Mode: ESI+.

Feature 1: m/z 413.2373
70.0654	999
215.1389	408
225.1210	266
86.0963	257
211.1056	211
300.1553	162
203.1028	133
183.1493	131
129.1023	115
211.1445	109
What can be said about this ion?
By mass alone: 129.1023 C6H13N2O+, 86.0963 C5H12N+, 70.0654 C4H8N+. No formula scored well. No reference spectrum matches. It comes off at 0.7 min.

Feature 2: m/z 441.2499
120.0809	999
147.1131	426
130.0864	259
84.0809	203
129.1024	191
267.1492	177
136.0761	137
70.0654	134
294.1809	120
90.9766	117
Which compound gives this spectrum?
[M+H]+ of C24H32N4O4; probably phenylalanylphenylalanyllysine, NCCCCC(NC(=O)C(Cc1ccccc1)NC(=O)C(N)Cc1ccccc1)C(=O)O or a near isomer. Likely class: Polypeptides. Confidence 0.75. It comes off at 1.9 min.
Annotated peaks: 70.0654 C4H8N+; 84.0809 C5H10N+; 120.0809 C8H10N+; 129.1024 C6H13N2O+; 130.0864 C6H12NO2+; 136.0761 C8H10NO+; 147.1131 C6H15N2O2+; 267.1492 C17H19N2O+; 294.1809 C15H24N3O3+
Candidates for C24H32N4O4 [M+H]+, with the chance of each: phenylalanylphenylalanyllysine, NCCCCC(NC(=O)C(Cc1ccccc1)NC(=O)C(N)Cc1ccccc1)C(=O)O, p=0.75; none of these, p=0.25

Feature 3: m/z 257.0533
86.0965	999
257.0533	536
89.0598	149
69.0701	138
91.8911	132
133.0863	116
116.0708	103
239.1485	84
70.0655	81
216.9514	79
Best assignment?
Ion formula C11H10N2NaO4+; adduct and structure open. This ion alone may not settle the call. Much of the strong signal is not assigned to this ion. It comes off at 2.6 min.

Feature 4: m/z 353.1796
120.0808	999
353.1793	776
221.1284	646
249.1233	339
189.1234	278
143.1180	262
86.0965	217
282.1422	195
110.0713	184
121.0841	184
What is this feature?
Likely formula C14H26N4O5 ([M+Na]+, ion C14H26N4NaO5+). This ion alone may not settle the call. Confidence 0.89. It comes off at 0.6 min.
Annotated peaks: 86.0965 C5H12N+; 110.0713 C5H8N3+; 120.0808 C8H10N+; 143.1180 C7H15N2O+; 189.1234 C8H17N2O3+; 221.1284 C12H17N2O2+; 249.1233 C13H17N2O3+; 282.1422 C11H21N3NaO4+; 353.1793 C14H26N4NaO5+ precursor

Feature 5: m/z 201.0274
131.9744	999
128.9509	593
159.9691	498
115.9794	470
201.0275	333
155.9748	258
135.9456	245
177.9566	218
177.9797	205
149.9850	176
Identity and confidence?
Likely inorganic or metal-containing ion. Confidence 0.65. It comes off at 0.9 min.

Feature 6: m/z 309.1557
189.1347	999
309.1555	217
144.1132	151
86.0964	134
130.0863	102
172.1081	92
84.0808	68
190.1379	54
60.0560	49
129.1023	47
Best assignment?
Ion formula probably C14H21N4O4+. Confidence 0.55. It comes off at 1.8 min.
Annotated peaks: 84.0808 C5H10N+; 86.0964 C5H12N+; 129.1023 C6H13N2O+; 130.0863 C6H12NO2+; 144.1132 C6H14N3O+; 172.1081 C7H14N3O2+; 189.1347 C7H17N4O2+; 309.1555 C14H21N4O4+ precursor

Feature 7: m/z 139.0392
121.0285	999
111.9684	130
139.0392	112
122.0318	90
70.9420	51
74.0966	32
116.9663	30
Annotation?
[M+H]+ of C7H6O3, probably Salicylic acid, O=C(O)c1ccccc1O. Likely class: Benzene and substituted derivatives. Confidence 0.71. It comes off at 1.7 min.
Annotated peaks: 121.0285 C7H5O2+; 139.0392 C7H7O3+ precursor
Candidates for C7H6O3 [M+H]+, with the chance of each: Salicylic acid, O=C(O)c1ccccc1O, p=0.71; O=C(O)C1=CC(=CO)C=C1, p=0.11; 2-cyclopenta-2,4-dien-1-ylidene-2-hydroxyacetic acid, O=C(O)C(O)=C1C=CC=C1, p=0.04; none of these, p=0.14

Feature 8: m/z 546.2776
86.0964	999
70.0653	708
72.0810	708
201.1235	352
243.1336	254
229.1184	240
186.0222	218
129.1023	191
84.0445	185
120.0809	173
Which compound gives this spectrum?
By mass alone: 129.1023 C6H13N2O+, 120.0809 C8H10N+, 86.0964 C5H12N+, 84.0445 C4H6NO+, 72.0810 C4H10N+, 70.0653 C4H8N+. No formula scored well. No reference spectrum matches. It comes off at 2.6 min.

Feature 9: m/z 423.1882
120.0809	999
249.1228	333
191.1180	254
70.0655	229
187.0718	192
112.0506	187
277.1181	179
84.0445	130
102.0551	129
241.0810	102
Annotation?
By mass alone: 120.0809 C8H10N+, 112.0506 C4H6N3O+, 102.0551 C4H8NO2+, 84.0445 C4H6NO+, 70.0655 C4H8N+. No formula scored well. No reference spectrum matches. It comes off at 1.1 min.

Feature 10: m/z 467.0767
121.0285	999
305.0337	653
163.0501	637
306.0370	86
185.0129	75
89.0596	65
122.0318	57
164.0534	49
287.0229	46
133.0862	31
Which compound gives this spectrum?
By mass alone: 89.0596 C4H9O2+. No formula scored well. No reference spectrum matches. It comes off at 3.1 min.

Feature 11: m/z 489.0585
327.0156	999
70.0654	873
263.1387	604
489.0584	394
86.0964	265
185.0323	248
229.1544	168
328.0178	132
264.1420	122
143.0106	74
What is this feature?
By mass alone: 86.0964 C5H12N+, 70.0654 C4H8N+. No formula scored well. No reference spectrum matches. It comes off at 3.1 min.

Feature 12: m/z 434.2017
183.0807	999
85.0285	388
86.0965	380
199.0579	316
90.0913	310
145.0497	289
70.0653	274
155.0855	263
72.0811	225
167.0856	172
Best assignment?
Ion formula probably C19H32NO10+. Confidence 0.67. It comes off at 2.5 min.
Annotated peaks: 85.0285 C4H5O2+; 145.0497 C6H9O4+; 155.0855 C12H11+; 167.0856 C13H11+; 183.0807 C13H11O+

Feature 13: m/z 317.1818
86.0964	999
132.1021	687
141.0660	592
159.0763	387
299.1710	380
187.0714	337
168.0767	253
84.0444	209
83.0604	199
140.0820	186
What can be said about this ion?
[M+H]+ of C13H24N4O5; a weak lead is Gln-Gly-Leu, CC(C)CC(NC(=O)CNC(=O)C(N)CCC(N)=O)C(=O)O or something close to it. Confidence 0.51. It comes off at 0.9 min.
Annotated peaks: 83.0604 C4H7N2+; 84.0444 C4H6NO+; 86.0964 C5H12N+; 132.1021 C6H14NO2+; 140.0820 C6H10N3O+; 141.0660 C6H9N2O2+; 159.0763 C6H11N2O3+; 168.0767 C7H10N3O2+; 187.0714 C7H11N2O4+; 299.1710 C13H23N4O4+
Candidates for C13H24N4O5 [M+H]+, with the chance of each: Gln-Gly-Leu, CC(C)CC(NC(=O)CNC(=O)C(N)CCC(N)=O)C(=O)O, p=0.23; none of these, p=0.77

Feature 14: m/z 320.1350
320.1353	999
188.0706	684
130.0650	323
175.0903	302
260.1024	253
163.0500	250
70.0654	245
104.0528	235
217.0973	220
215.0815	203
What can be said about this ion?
Likely formula C14H17N5O4 ([M+H]+, ion C14H18N5O4+). Confidence 0.76. It comes off at 1.9 min.
Annotated peaks: 70.0654 C4H8N+; 130.0650 C9H8N+; 163.0500 C8H7N2O2+; 188.0706 C11H10NO2+; 215.0815 C12H11N2O2+; 217.0973 C12H13N2O2+; 260.1024 C13H14N3O3+; 320.1353 C14H18N5O4+ precursor

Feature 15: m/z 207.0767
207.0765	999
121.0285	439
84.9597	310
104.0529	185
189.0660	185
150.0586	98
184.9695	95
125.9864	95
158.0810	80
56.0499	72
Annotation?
Neutral losses: H2O to 189.0660. By mass alone: 56.0499 C3H6N+. No formula scored well. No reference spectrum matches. It comes off at 2.1 min.

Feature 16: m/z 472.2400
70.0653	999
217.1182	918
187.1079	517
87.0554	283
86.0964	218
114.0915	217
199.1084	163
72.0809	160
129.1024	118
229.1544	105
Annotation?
Likely formula C20H33N5O8 ([M+H]+, ion C20H34N5O8+). Confidence 0.74. It comes off at 2.0 min.
Annotated peaks: 70.0653 C4H8N+; 72.0809 C4H10N+; 86.0964 C5H12N+; 87.0554 C3H7N2O+; 114.0915 C6H12NO+; 129.1024 C6H13N2O+; 187.1079 C8H15N2O3+; 199.1084 C9H15N2O3+; 217.1182 C9H17N2O4+; 229.1544 C11H21N2O3+
Candidates for C20H33N5O8 [M+H]+, with the chance of each: CC(=O)NC(C(=O)NC(CC(N)=O)C(=O)N1CCCC1C(=O)NC(C(=O)O)C(C)O)C(C)C (in silico), p=0.13; none of these, p=0.87

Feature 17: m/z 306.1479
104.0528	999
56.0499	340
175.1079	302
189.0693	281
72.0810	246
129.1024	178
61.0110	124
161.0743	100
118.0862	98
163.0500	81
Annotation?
[M+H]+ of C12H23N3O4S; probably Met-Gly-Val, CSCCC(N)C(=O)NCC(=O)NC(C(=O)O)C(C)C or a near isomer. Likely class: Carboxylic acids and derivatives. Confidence 0.73. It comes off at 1.7 min.
Annotated peaks: 56.0499 C3H6N+; 61.0110 C2H5S+; 72.0810 C4H10N+; 104.0528 C4H10NS+; 118.0862 C5H12NO2+; 129.1024 C6H13N2O+; 161.0743 C6H13N2OS+; 163.0500 C8H7N2O2+; 175.1079 C7H15N2O3+; 189.0693 C7H13N2O2S+
Candidates for C12H23N3O4S [M+H]+, with the chance of each: Met-Gly-Val, CSCCC(N)C(=O)NCC(=O)NC(C(=O)O)C(C)C, p=0.73; none of these, p=0.27

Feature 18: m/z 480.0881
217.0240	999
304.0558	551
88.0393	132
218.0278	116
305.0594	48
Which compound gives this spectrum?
Neutral losses: C6H8O6 to 304.0558. By mass alone: 88.0393 C3H6NO2+. No formula scored well. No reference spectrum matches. It comes off at 1.5 min.

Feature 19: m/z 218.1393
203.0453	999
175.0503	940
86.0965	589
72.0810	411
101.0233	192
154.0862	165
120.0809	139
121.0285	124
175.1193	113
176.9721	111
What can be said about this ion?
Ion formula probably C10H20NO4+. A better scan would help confirm this. Much of the strong signal is not assigned to this ion. It comes off at 1.4 min.

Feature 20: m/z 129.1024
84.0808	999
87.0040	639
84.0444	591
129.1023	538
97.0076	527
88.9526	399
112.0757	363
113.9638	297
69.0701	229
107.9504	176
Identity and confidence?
Ion formula C6H13N2O+; adduct and structure open. May be an in-source fragment. It comes off at 0.9 min.

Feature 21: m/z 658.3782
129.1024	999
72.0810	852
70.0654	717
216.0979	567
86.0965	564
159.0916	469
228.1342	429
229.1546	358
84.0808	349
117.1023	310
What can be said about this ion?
Likely formula C29H51N7O10 ([M+H]+, ion C29H52N7O10+). A better scan would help confirm this. Confidence 0.81. It comes off at 2.6 min.
Annotated peaks: 70.0654 C4H8N+; 72.0810 C4H10N+; 84.0808 C5H10N+; 86.0965 C5H12N+; 117.1023 C5H13N2O+; 129.1024 C6H13N2O+; 159.0916 C10H11N2+; 216.0979 C8H14N3O4+; 228.1342 C10H18N3O3+; 229.1546 C11H21N2O3+

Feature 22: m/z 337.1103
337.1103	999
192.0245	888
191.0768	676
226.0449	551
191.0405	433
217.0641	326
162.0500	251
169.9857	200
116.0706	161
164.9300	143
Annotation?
By mass alone: 116.0706 C5H10NO2+. No formula scored well. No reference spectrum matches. It comes off at 0.3 min.

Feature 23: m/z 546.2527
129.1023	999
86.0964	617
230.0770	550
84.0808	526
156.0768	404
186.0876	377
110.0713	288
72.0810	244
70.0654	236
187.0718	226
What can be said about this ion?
By mass alone: 156.0768 C6H10N3O2+, 129.1023 C6H13N2O+, 110.0713 C5H8N3+, 86.0964 C5H12N+, 84.0808 C5H10N+, 72.0810 C4H10N+, 70.0654 C4H8N+. No formula scored well. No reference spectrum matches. It comes off at 0.5 min.

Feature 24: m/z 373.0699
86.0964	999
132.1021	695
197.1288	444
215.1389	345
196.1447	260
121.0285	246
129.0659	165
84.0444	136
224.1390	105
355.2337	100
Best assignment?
By mass alone: 132.1021 C6H14NO2+, 129.0659 C5H9N2O2+, 86.0964 C5H12N+, 84.0444 C4H6NO+. Ranked ion formulas (unconfirmed): C14H17N2O8S+ (68% of fragment height). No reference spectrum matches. It comes off at 2.5 min.

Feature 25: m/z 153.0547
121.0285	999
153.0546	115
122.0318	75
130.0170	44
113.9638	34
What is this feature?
Ion formula probably C8H9O3+. May be an in-source fragment. Confidence 0.83. It comes off at 2.6 min.
Annotated peaks: 121.0285 C7H5O2+; 153.0546 C8H9O3+ precursor

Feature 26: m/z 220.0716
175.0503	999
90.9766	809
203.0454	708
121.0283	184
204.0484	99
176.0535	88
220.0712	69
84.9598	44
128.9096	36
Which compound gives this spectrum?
Likely formula C10H9N3O3 ([M+H]+, ion C10H10N3O3+). Confidence 0.89. It comes off at 1.4 min.
Annotated peaks: 121.0283 C7H5O2+; 175.0503 C9H7N2O2+; 203.0454 C10H7N2O3+; 220.0712 C10H10N3O3+ precursor

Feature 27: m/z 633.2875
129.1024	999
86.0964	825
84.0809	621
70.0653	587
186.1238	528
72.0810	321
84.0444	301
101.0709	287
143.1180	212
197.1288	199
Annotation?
Ion formula probably C27H42N6NaO10+. This ion alone may not settle the call. Confidence 0.54. It comes off at 2.6 min.
Annotated peaks: 70.0653 C4H8N+; 72.0810 C4H10N+; 84.0444 C4H6NO+; 84.0809 C5H10N+; 86.0964 C5H12N+; 101.0709 C4H9N2O+; 129.1024 C6H13N2O+; 143.1180 C7H15N2O+; 186.1238 C8H16N3O2+; 197.1288 C10H17N2O2+

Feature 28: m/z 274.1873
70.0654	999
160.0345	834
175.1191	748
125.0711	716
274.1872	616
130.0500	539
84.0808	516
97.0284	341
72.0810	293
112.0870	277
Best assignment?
Ion formula probably C11H24N5O3+. Likely class: Carboxylic acids and derivatives. Confidence 0.67. It comes off at 0.3 min.
Annotated peaks: 70.0654 C4H8N+; 72.0810 C4H10N+; 84.0808 C5H10N+; 97.0284 C5H5O2+; 112.0870 C5H10N3+; 125.0711 C6H9N2O+; 130.0500 C5H8NO3+; 175.1191 C6H15N4O2+; 274.1872 C11H24N5O3+ precursor
Candidates, with the chance of each: Arg-Val, CC(C)C(NC(=O)C(N)CCCNC(=N)N)C(=O)O as [M+H]+, p=0.09; Valylarginine, CC(C)C(N)C(=O)NC(CCCNC(=N)N)C(=O)O as [M+H]+, p=0.06; CCC=CC(=O)NC(CCCNC(=N)N)C(=O)O as [M+NH4]+ (in silico), p=0.06; none of these, p=0.79

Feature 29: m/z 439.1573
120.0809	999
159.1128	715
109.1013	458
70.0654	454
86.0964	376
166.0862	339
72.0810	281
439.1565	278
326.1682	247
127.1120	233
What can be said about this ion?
By mass alone: 159.1128 C7H15N2O2+, 127.1120 C8H15O+, 120.0809 C8H10N+, 109.1013 C8H13+, 86.0964 C5H12N+, 72.0810 C4H10N+, 70.0654 C4H8N+. Ranked ion formulas (unconfirmed): C17H23N6O8+ (89% of fragment height). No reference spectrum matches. It comes off at 2.5 min.

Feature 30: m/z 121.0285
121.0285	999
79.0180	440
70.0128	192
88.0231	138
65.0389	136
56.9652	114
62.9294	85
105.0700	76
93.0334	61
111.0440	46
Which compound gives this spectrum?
Ion formula probably C7H5O2+. It comes off at 2.8 min.

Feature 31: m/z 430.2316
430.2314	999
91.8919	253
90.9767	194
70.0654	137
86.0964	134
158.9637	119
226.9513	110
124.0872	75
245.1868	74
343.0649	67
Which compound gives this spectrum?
By mass alone: 124.0872 C6H10N3+, 86.0964 C5H12N+, 70.0654 C4H8N+. No formula scored well. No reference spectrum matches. It comes off at 3.1 min.

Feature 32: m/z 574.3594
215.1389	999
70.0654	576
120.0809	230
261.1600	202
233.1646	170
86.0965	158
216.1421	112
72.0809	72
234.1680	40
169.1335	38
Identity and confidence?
Ion formula probably C30H48N5O6+. Confidence 0.65. It comes off at 3.2 min.
Annotated peaks: 70.0654 C4H8N+; 72.0809 C4H10N+; 86.0965 C5H12N+; 120.0809 C8H10N+; 215.1389 C10H19N2O3+; 233.1646 C14H21N2O+; 261.1600 C15H21N2O2+

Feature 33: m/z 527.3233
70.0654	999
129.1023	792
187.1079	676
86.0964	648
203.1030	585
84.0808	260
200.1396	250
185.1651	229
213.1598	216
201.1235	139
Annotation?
By mass alone: 129.1023 C6H13N2O+, 86.0964 C5H12N+, 84.0808 C5H10N+, 70.0654 C4H8N+. No formula scored well. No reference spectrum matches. It comes off at 2.6 min.

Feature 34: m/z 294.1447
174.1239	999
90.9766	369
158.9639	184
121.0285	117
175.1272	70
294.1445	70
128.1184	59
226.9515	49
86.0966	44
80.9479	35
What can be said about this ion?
By mass alone: 174.1239 C7H16N3O2+, 128.1184 C6H14N3+. No formula scored well. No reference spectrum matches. It comes off at 3.3 min.

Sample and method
Sample origin: Homo sapiens
Mass spectrometer: Q Exactive
Study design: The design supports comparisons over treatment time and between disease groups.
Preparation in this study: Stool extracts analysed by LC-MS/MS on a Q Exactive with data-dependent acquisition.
Material: feces
Clinical group: Crohn's disease
Time: week 0
Study: Untargeted Metabolomics Samples UCSD
Tags: untargeted metabolomics, LCMS
